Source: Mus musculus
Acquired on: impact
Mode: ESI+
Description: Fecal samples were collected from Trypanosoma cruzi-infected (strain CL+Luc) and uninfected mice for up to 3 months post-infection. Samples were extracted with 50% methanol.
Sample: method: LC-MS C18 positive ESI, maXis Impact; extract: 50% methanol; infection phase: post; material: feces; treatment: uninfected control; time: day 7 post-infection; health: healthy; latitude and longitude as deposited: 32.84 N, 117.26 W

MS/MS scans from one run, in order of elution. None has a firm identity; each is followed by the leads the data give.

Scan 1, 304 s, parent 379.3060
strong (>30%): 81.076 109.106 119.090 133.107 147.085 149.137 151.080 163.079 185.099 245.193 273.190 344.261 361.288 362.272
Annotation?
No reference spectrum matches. No formula scored well.

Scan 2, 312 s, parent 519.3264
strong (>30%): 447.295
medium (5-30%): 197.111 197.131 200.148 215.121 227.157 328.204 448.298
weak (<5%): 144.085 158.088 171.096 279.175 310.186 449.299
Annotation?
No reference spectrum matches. Ranked ion formulas (unconfirmed): C29H47N2O4S+ (97% of fragment height).

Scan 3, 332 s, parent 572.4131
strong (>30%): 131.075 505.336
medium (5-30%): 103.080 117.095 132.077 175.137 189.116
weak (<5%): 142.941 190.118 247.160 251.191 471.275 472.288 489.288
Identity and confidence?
Tentative composition C31H58NO8+. The call may need more than this one scan. (p = 0.57)

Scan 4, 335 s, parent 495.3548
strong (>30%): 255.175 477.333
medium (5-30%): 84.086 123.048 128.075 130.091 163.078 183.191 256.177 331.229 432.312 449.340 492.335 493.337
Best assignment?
Tentative composition C28H48NO6+. The selected precursor is its M+1 isotope peak.

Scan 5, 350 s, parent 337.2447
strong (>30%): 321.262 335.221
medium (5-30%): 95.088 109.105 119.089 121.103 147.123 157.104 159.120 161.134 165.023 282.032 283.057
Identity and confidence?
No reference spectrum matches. No formula scored well. Small ions: 161.134 C12H17+, 121.103 C9H13+, 95.088 C7H11+.

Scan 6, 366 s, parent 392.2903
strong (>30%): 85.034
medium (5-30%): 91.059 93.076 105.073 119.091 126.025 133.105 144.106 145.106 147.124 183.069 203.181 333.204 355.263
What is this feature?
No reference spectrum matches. No formula scored well. Small ions: 147.124 C5H15N4O+.

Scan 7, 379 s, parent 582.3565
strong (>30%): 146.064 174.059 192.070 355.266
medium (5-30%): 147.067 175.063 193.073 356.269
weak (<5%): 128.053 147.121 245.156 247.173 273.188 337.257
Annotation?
Tentative composition C30H50N3O6S+. The selected precursor is its M+2 isotope peak. (p = 0.57)

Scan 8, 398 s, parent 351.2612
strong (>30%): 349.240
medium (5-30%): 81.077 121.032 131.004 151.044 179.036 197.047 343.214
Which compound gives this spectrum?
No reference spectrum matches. Ranked ion formulas (unconfirmed): C18H39O4S+ (57% of fragment height).
